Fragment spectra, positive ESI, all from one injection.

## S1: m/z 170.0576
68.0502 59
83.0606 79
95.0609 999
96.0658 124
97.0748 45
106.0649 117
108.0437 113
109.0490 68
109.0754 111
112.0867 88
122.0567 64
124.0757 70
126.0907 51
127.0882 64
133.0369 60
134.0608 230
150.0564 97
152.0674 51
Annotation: Ion formula probably C6H13KNO2+. Another ion of the same compound would help confirm this. Much of the strong signal is not assigned to this ion. RT 15 s.

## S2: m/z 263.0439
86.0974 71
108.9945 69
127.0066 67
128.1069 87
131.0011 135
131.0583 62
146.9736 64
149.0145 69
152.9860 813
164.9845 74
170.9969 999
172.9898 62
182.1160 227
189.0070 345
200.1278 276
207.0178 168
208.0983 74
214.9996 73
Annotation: Reads as metal adduct ion. Estimated probability 0.66. RT 29 s.

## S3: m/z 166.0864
77.0372 60
84.9607 515
103.0541 854 C8H7+ loss of CH5NO2
107.0488 53 C7H7O+ loss of C2H5NO
119.0716 47
120.0811 999 C8H10N+ phenylalanine immonium
121.0872 64
Annotation: [M+H]+ of C9H11NO2, probably Phenylalanine, NC(Cc1ccccc1)C(=O)O. Class: Carboxylic acids and derivatives. Estimated probability 0.89. RT 42 s.
Possible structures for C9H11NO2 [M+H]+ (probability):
  Phenylalanine, NC(Cc1ccccc1)C(=O)O: 89%
  other: 11%

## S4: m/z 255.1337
82.0674 63
84.0813 114 C5H10N+
120.0805 98 C8H10N+
128.0665 60
131.0023 130
132.0809 105 C9H10N+
133.0883 210 C9H11N+•
134.0599 59 C8H8NO+
143.0723 62
148.1118 999 C10H14N+
149.0093 59
149.1144 75
158.0958 81 C11H12N+ loss of CH7NO4
163.1200 72
164.1084 105
175.1215 298
176.1260 62
227.1356 90
Annotation: Likely formula C12H18N2O4 ([M+H]+, ion C12H19N2O4+). Estimated probability 0.87. RT 58 s.
Possible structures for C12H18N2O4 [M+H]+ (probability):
  pyrraline, NC(CCCCn1c(C=O)ccc1CO)C(=O)O: 30%
  other: 70%

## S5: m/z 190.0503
89.0408 76
105.0689 48
116.0497 435 C8H6N+ loss of C2H2O3
116.9312 42
117.0563 54
144.0444 999 C9H6NO+ loss of CH2O2
145.0435 63
162.0547 838 C9H8NO2+ loss of CO
163.0589 54
Annotation: [M+H]+ of C10H7NO3, probably Kynurenic acid, O=C(O)c1cc(=O)c2ccccc2[nH]1. Class: Quinolines and derivatives. Estimated probability 0.77. RT 134 s.
Possible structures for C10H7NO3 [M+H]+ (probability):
  Kynurenic acid, O=C(O)c1cc(=O)c2ccccc2[nH]1: 77%
  8-hydroxy-2-quinolinecarboxylic acid, O=C(O)c1ccc2cccc(O)c2n1: 5%
  other: 18%

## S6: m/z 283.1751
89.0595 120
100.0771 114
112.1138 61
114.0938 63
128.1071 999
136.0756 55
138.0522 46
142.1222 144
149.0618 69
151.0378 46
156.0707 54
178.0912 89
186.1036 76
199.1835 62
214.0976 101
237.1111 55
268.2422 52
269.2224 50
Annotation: Ion formula probably C12H27O7+. This scan alone may not settle the call. Much of the strong signal is not assigned to this ion. RT 139 s.

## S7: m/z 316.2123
81.0697 89 C6H9+
84.0811 68 C5H10N+
95.0861 36
102.0913 999 C5H12NO+
103.0940 38
115.0388 101 C5H7O3+
123.1167 342 C9H15+
128.1076 134 C7H14NO+
159.1105 23
169.0786 26
173.1284 20
225.1006 27
316.2114 183 C16H30NO5+ precursor
Annotation: Likely formula C16H29NO5 ([M+H]+, ion C16H30NO5+). Class: Fatty Acyls. Estimated probability 0.89. RT 142 s.
Possible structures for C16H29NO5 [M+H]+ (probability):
  COC(=O)CCC(=O)OCCN1C(C)(C)CC(O)CC1(C)C: 11%
  CC1(C)CC(OC(=O)CCCC(=O)O)CC(C)(C)N1CCO (in silico): 3%
  COC(=O)CCC(=O)OC1CC(C)(C)N(CCO)C(C)(C)C1 (in silico): 3%
  other: 83%

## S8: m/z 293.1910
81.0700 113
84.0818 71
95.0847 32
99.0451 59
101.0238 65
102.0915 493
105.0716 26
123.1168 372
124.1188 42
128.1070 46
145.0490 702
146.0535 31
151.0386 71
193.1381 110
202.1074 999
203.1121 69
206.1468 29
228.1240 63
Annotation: By mass alone: 123.1168 C9H15+, 84.0818 C5H10N+, 81.0700 C6H9+. RT 142 s.

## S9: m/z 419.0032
85.0289 113 C4H5O2+
98.9760 131 C2H5Cl2+
109.0286 99 C6H5O2+
110.9753 190 C3H5Cl2+
158.9974 178
182.9969 527
201.0065 378
218.9734 230
219.0181 250
220.9680 101
221.0185 999 C6H11ClNaO5+
223.0160 185 C11H8ClO3+
236.9833 140
238.9846 907 C6H10Cl2NaO4+
240.9828 331 C11H7Cl2O2+
254.9489 134
290.9947 160 C9H14Cl3O4+
419.0039 735 C12H19Cl3NaO8+ precursor
Annotation: [M+Na]+ of C12H19Cl3O8; probably Sucralose, OCC1OC(OC2(CCl)OC(CCl)C(O)C2O)C(O)C(O)C1Cl or a near isomer. Estimated probability 0.84. RT 147 s.
Possible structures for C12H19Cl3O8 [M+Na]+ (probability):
  Sucralose, OCC1OC(OC2(CCl)OC(CCl)C(O)C2O)C(O)C(O)C1Cl: 31%
  OC1C(CCl)OC(OC2(CCl)OC(CCl)C(O)C2O)C(O)C1O: 18%
  OCC1OC(CCl)(OC2OC(CCl)C(Cl)C(O)C2O)C(O)C1O: 12%
  OCC1(OC2OC(CCl)C(Cl)C(O)C2O)OC(CCl)C(O)C1O: 11%
  CC1(OC2OC(CO)C(Cl)C(O)C2O)OC(C(Cl)Cl)C(O)C1O: 8%
  other: 20%

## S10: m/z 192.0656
91.0560 47
105.0708 60 C8H9+ loss of C2HNO3
107.0493 180 C7H7O+ loss of C3H3NO2
120.0789 74
128.0491 761 C9H6N+ loss of CH2O2 + H2O
129.0500 121
132.0448 250 C8H6NO+ (piece *C1C(O)=Nc2ccccc21)
133.0636 53
135.0448 331 C8H7O2+ loss of C2H3NO
146.0606 999 C9H8NO+ loss of CH2O2
Annotation: [M+H]+ of C10H9NO3, probably (2-oxo-2,3-dihydro-1H-indol-3-yl)acetic acid, O=C(O)CC1C(O)=Nc2ccccc21. Class: Indoles and derivatives. Estimated probability 0.85. RT 149 s.
Possible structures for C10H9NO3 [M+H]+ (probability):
  (2-oxo-2,3-dihydro-1H-indol-3-yl)acetic acid, O=C(O)CC1C(O)=Nc2ccccc21: 85%
  other: 15%

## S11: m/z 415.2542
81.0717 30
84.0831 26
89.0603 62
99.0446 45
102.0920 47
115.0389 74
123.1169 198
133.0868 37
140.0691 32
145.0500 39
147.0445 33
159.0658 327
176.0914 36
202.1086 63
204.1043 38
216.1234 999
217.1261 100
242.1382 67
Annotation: The ion is C18H39O10+. Much of the strong signal is not assigned to this ion. RT 150 s.

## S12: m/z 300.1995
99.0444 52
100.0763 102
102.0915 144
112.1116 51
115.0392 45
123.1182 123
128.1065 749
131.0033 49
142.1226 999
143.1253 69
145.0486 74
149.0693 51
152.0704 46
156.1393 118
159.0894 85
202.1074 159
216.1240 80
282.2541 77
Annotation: By mass alone: 112.1116 C7H14N+, 100.0763 C5H10NO+, 99.0444 C5H7O2+. Ranked ion formulas (unconfirmed): C16H30NO2S+ (score 0.22, explains 54%). RT 151 s.

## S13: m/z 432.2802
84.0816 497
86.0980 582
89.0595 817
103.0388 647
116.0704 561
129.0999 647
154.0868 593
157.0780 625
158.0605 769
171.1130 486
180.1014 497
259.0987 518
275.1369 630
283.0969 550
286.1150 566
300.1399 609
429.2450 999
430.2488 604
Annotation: The ion is C18H42NO10+. This scan alone may not settle the call. RT 151 s.

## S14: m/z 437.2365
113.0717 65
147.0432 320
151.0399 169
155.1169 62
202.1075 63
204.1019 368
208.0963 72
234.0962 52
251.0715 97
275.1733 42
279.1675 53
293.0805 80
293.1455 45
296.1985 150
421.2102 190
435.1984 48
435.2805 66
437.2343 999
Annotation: Ion formula probably C18H38NaO10+. Another ion of the same compound would help confirm this. RT 152 s.

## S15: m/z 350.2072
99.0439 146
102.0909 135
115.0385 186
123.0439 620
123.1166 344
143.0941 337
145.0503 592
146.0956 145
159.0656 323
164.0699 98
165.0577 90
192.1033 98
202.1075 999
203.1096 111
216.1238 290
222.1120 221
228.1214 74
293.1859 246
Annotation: By mass alone: 146.0956 C10H12N+, 123.1166 C9H15+, 115.0385 C5H7O3+. Ranked ion formulas (unconfirmed): C18H28N3O4+ (score 0.42, explains 90%). RT 154 s.
